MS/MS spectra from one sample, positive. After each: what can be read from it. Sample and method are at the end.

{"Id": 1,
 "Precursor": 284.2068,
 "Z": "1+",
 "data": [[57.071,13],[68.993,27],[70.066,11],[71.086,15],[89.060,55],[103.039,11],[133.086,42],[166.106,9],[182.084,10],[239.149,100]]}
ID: Ion C12H30NO6+, likely [M+NH4]+ of C12H26O6; structure open. Likely class: Organooxygen compounds. A better scan would help confirm this. Retention 3.4 min. Collision energy 30.
Annotated peaks: m/z 239.149 C10H23O6+ | m/z 133.086 C6H13O3+ | m/z 103.039 C4H7O3+ | m/z 89.060 C4H9O2+ | m/z 71.086 C5H11+ | m/z 57.071 C4H9+
Chance of each structure for C12H26O6 [M+NH4]+: 3,6,9,12,15-Pentaoxaheptadecan-1-ol, CCOCCOCCOCCOCCOCCO: 0.49 | other: 0.51

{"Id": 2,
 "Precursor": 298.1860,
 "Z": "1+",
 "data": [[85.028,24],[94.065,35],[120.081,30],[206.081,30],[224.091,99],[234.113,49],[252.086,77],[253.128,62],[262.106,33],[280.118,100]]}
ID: Composition C12H28NO7+; not identified further. A better scan would help confirm this. The spectrum may be mixed. Retention 3.4 min. Collision energy 30.

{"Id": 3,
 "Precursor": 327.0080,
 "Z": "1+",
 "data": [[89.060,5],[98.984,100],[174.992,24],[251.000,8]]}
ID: Ion formula probably C9H19Cl3O4P+. Retention 3.4 min. Collision energy 30.
Chance of each structure for C9H18Cl3O4P [M+H]+: Tris(2-chloropropyl) phosphate, CC(Cl)COP(=O)(OCC(C)Cl)OCC(C)Cl: 0.19 | Tris(1-chloro-2-propyl)phosphate, CC(CCl)OP(=O)(OC(C)CCl)OC(C)CCl: 0.17 | bis(1-chloropropan-2-yl) 2-chloropropyl phosphate, CC(Cl)COP(=O)(OC(C)CCl)OC(C)CCl: 0.06 | 1-chloropropan-2-yl bis(2-chloropropyl) phosphate, CC(Cl)COP(=O)(OCC(C)Cl)OC(C)CCl: 0.04 | Tris(3-chloropropyl) phosphate, O=P(OCCCCl)(OCCCCl)OCCCCl: 0.04 | other: 0.50

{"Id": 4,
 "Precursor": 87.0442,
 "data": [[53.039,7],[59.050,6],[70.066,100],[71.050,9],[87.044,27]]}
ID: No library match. Formula: undetermined. By mass alone: 71.050 C4H7O+, 59.050 C3H7O+. Retention 3.5 min. Collision energy 30.

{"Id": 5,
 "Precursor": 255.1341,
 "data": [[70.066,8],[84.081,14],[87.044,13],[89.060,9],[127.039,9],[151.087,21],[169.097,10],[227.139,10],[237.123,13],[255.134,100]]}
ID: Ion formula probably C12H19N2O4+. Another ion of the same compound would help confirm this. The spectrum may be mixed. Retention 3.5 min. Collision energy 30.
Annotated peaks: m/z 255.134 precursor | m/z 237.123 C12H17N2O3+ | m/z 227.139 C11H19N2O3+ | m/z 169.097 C8H13N2O2+ | m/z 151.087 C8H11N2O+ | m/z 127.039 C6H7O3+ | m/z 89.060 C4H9O2+ | m/z 87.044 C4H7O2+ | m/z 84.081 C5H10N+ | m/z 70.066 C4H8N+

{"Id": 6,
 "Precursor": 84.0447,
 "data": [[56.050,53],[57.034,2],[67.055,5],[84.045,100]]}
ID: Ion C4H6NO+, likely [M+H]+ of C4H5NO; structure open. A better scan would help confirm this. The spectrum may be mixed. Retention 3.5 min. Collision energy 30.
Annotated peaks: m/z 84.045 precursor | m/z 57.034 C3H5O+ | m/z 56.050 C3H6N+

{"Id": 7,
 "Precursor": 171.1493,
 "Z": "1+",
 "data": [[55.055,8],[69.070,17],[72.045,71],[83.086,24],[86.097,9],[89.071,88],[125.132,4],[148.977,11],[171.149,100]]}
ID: Ion C9H19N2O+, likely [M+H]+ of C9H18N2O; structure open. Retention 3.5 min. Collision energy 30.
Annotated peaks: m/z 171.149 precursor | m/z 89.071 C3H9N2O+ | m/z 86.097 C5H12N+ | m/z 83.086 C6H11+ | m/z 72.045 C3H6NO+ | m/z 69.070 C5H9+ | m/z 55.055 C4H7+
Chance of each structure for C9H18N2O [M+H]+: 3-Cyclohexyl-1,1-dimethylurea, CN(C)C(=O)NC1CCCCC1: 0.27 | other: 0.73

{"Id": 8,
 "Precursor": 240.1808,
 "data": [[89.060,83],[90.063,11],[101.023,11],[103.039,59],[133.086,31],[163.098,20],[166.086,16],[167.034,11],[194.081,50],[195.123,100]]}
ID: Ion C10H26NO5+, likely [M+NH4]+ of C10H22O5; structure open. Likely class: Organooxygen compounds. A better scan would help confirm this. Retention 3.5 min. Collision energy 30.
Annotated peaks: m/z 195.123 C8H19O5+ | m/z 103.039 C4H7O3+ | m/z 101.023 C4H5O3+ | m/z 89.060 C4H9O2+
Chance of each structure for C10H22O5 [M+NH4]+: 3,6,9,12-Tetraoxatetradecan-1-ol, CCOCCOCCOCCOCCO: 0.39 | other: 0.61

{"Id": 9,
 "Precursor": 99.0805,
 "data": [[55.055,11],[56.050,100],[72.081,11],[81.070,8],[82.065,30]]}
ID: Composition C6H11O+; not identified further. Much of the strong signal is not assigned to this ion. The spectrum may be mixed. Retention 3.5 min. Collision energy 30.

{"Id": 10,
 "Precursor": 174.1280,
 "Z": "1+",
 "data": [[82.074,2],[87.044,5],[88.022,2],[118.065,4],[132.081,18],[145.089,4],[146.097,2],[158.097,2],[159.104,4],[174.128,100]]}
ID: Tentatively 2,2,4-Trimethyl-1,2-dihydroquinoline, CC1=CC(C)(C)Nc2ccccc21 (C12H15N, [M+H]+). Likely class: Quinolines and derivatives. Retention 3.6 min. Collision energy 30.
Annotated peaks: m/z 174.128 precursor | m/z 159.104 C11H13N+• | m/z 158.097 C11H12N+ | m/z 146.097 C10H12N+ | m/z 145.089 C10H11N+• | m/z 132.081 C9H10N+ | m/z 118.065 C8H8N+
Chance of each structure for C12H15N [M+H]+: 2,2,4-Trimethyl-1,2-dihydroquinoline, CC1=CC(C)(C)Nc2ccccc21: 0.64 | other: 0.36

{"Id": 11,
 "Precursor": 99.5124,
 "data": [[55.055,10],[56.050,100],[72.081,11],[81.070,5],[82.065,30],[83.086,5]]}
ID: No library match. Formula: undetermined. The spectrum may be mixed. Retention 3.6 min. Collision energy 30.

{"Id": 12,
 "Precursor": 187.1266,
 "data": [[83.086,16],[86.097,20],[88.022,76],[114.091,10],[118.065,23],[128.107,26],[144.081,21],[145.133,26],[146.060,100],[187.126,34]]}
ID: Composition C9H19N2S+; not identified further. A better scan would help confirm this. Much of the strong signal is not assigned to this ion. Retention 3.6 min. Collision energy 30.

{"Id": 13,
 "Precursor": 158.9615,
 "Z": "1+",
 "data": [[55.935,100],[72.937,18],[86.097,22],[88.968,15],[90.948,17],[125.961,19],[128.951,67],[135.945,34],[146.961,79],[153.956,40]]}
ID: Reads as inorganic or metal-containing ion. Retention 3.6 min. Collision energy 30.

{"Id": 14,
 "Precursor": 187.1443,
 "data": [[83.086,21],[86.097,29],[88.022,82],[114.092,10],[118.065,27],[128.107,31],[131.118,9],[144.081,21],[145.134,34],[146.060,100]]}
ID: Composition C9H19N2O2+; not identified further. Much of the strong signal is not assigned to this ion. The spectrum may be mixed. Retention 3.6 min. Collision energy 30.

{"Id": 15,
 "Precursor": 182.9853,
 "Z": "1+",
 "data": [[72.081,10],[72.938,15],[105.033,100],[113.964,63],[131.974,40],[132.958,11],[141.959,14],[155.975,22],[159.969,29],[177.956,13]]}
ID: Reads as inorganic or metal-containing ion. Retention 3.6 min. Collision energy 30.

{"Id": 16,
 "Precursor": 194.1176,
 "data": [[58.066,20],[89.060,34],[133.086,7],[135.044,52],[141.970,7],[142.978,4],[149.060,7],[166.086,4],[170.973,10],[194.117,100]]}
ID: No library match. Formula: undetermined. Mass differences fit C2H7N to 149.060, C3H9N to 135.044. By mass alone: 89.060 C4H9O2+, 58.066 C3H8N+. Retention 3.6 min. Collision energy 30.

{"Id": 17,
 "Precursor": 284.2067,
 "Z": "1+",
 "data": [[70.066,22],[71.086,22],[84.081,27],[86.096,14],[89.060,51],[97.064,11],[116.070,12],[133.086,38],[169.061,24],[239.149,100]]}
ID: Composition C12H30NO6+; not identified further. Likely class: Organooxygen compounds. A better scan would help confirm this. Retention 3.7 min. Collision energy 30.
Annotated peaks: m/z 239.149 C10H23O6+ | m/z 133.086 C6H13O3+ | m/z 97.064 C6H9O+ | m/z 89.060 C4H9O2+ | m/z 71.086 C5H11+

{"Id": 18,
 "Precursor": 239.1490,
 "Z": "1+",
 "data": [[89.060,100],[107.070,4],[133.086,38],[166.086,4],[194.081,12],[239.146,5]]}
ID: [M+H]+ of C10H22O6, probably pentaethylene glycol, OCCOCCOCCOCCOCCO. Likely class: Organooxygen compounds. Retention 3.7 min. Collision energy 30.
Annotated peaks: m/z 133.086 C6H13O3+ (piece *CCOCCOCCO) | m/z 107.070 C4H11O3+ (piece *OCCOCCO) | m/z 89.060 C4H9O2+ (piece *CCOCCO)
Chance of each structure for C10H22O6 [M+H]+: pentaethylene glycol, OCCOCCOCCOCCOCCO: 0.81 | other: 0.19

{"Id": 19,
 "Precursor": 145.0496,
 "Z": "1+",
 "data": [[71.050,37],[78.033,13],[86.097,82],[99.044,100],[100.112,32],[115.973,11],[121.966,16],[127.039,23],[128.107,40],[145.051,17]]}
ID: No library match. Formula: undetermined. Mass differences fit CH2O2 to 99.044, C2H2O3 to 71.050. By mass alone: 127.039 C6H7O3+, 99.044 C5H7O2+, 78.033 C5H4N+, 71.050 C4H7O+. The spectrum may be mixed. Retention 3.7 min. Collision energy 30.

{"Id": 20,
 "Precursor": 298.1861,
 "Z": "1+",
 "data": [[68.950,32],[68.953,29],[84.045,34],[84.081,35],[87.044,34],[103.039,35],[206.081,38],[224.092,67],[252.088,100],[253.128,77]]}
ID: Composition C12H28NO7+; not identified further. A better scan would help confirm this. Retention 3.7 min. Collision energy 30.
Annotated peaks: m/z 253.128 C10H21O7+ | m/z 103.039 C4H7O3+ | m/z 87.044 C4H7O2+

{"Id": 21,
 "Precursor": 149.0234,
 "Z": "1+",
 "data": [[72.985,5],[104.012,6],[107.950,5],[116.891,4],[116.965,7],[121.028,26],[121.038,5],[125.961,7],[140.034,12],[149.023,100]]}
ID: Composition C8H5O3+; not identified further. A better scan would help confirm this. Retention 3.7 min. Collision energy 30.

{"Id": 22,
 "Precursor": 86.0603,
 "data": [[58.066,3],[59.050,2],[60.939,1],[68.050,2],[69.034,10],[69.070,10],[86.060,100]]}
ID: Ion C4H8NO+, likely [M+H]+ of C4H7NO; structure open. The spectrum may be mixed. Retention 3.8 min. Collision energy 30.
Annotated peaks: m/z 86.060 precursor | m/z 69.034 C4H5O+ | m/z 68.050 C4H6N+ | m/z 59.050 C3H7O+ | m/z 58.066 C3H8N+
Chance of each structure: 2-Pyrrolidinone, OC1=NCCC1 as [M+H]+: 0.27 | gamma-Aminobutyric acid, NCCCC(=O)O as [M+H-H2O]+: 0.03 | other: 0.70

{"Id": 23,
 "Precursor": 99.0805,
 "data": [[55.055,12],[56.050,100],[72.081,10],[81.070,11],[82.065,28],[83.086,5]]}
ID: Composition C6H11O+; not identified further. Much of the strong signal is not assigned to this ion. The spectrum may be mixed. Retention 3.8 min. Collision energy 30.

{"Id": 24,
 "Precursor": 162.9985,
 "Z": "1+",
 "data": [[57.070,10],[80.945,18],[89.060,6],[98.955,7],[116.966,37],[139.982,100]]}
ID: Reads as inorganic or metal-containing ion. The spectrum may be mixed. Retention 3.8 min. Collision energy 30.

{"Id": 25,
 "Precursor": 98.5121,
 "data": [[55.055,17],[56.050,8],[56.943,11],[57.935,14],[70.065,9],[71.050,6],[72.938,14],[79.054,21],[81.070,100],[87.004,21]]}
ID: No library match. Formula: undetermined. Retention 3.8 min. Collision energy 30.

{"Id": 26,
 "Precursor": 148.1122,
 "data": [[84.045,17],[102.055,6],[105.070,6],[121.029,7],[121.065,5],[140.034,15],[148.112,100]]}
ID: Ion formula probably C10H14N+. A better scan would help confirm this. Retention 3.8 min. Collision energy 30.

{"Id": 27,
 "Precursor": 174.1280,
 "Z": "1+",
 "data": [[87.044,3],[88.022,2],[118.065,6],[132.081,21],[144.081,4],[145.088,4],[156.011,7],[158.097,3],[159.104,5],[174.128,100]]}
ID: Tentatively 2,2,4-Trimethyl-1,2-dihydroquinoline, CC1=CC(C)(C)Nc2ccccc21 (C12H15N, [M+H]+). Likely class: Quinolines and derivatives. Retention 3.8 min. Collision energy 30.
Annotated peaks: m/z 174.128 precursor | m/z 159.104 C11H13N+• | m/z 158.097 C11H12N+ | m/z 145.088 C10H11N+• | m/z 144.081 C10H10N+ | m/z 132.081 C9H10N+ | m/z 118.065 C8H8N+
Chance of each structure for C12H15N [M+H]+: 2,2,4-Trimethyl-1,2-dihydroquinoline, CC1=CC(C)(C)Nc2ccccc21: 0.63 | other: 0.37

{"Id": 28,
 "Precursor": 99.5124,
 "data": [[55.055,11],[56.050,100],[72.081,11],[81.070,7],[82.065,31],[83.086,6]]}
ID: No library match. Formula: undetermined. The spectrum may be mixed. Retention 3.8 min. Collision energy 30.

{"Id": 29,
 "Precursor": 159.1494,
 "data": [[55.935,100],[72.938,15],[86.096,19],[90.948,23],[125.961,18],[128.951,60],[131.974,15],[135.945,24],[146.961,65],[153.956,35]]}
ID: [M+H]+ of C8H18N2O, probably C3:0 Cadaverine, CCC(=O)NCCCCCN. Much of the strong signal is not assigned to this ion. The spectrum may be mixed. Retention 3.9 min. Collision energy 30.

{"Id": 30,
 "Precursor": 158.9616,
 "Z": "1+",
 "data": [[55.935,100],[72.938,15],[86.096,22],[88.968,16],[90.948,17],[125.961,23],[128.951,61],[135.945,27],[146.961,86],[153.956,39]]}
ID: Reads as inorganic or metal-containing ion. Retention 3.9 min. Collision energy 30.

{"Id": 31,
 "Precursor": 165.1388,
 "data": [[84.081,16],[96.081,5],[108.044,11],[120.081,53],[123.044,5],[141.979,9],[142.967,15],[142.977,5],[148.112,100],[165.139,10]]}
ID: Composition C10H17N2+; not identified further. A better scan would help confirm this. Retention 3.9 min. Collision energy 30.
Annotated peaks: m/z 165.139 precursor | m/z 148.112 C10H14N+ | m/z 120.081 C8H10N+ | m/z 96.081 C6H10N+ | m/z 84.081 C5H10N+
Chance of each structure for C10H16N2 [M+H]+: 2-(1-methylpyrrol-2-yl)piperidine, Cn1cccc1C1CCCCN1: 0.13 | other: 0.87

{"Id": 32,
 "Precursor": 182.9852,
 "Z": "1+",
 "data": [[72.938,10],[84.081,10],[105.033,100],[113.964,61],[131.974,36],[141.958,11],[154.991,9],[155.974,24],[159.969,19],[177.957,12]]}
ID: Reads as inorganic or metal-containing ion. Retention 3.9 min. Collision energy 30.

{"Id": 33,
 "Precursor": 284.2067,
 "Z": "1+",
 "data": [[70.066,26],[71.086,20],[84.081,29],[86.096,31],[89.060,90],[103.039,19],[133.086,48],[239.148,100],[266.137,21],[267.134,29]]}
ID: Composition C12H30NO6+; not identified further. Likely class: Organooxygen compounds. A better scan would help confirm this. Retention 3.9 min. Collision energy 30.
Annotated peaks: m/z 239.148 C10H23O6+ | m/z 133.086 C6H13O3+ | m/z 103.039 C4H7O3+ | m/z 89.060 C4H9O2+ | m/z 71.086 C5H11+

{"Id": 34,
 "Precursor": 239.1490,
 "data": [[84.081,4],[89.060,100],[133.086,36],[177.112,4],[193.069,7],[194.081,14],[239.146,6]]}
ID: Tentatively pentaethylene glycol, OCCOCCOCCOCCOCCO (C10H22O6, [M+H]+). Retention 3.9 min. Collision energy 30.
Annotated peaks: m/z 239.146 precursor | m/z 177.112 C8H17O4+ | m/z 133.086 C6H13O3+ | m/z 89.060 C4H9O2+
Chance of each structure for C10H22O6 [M+H]+: pentaethylene glycol, OCCOCCOCCOCCOCCO: 0.51 | other: 0.49

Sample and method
Acquired on: Thermo Scientific Q Exactive Plus
Accession: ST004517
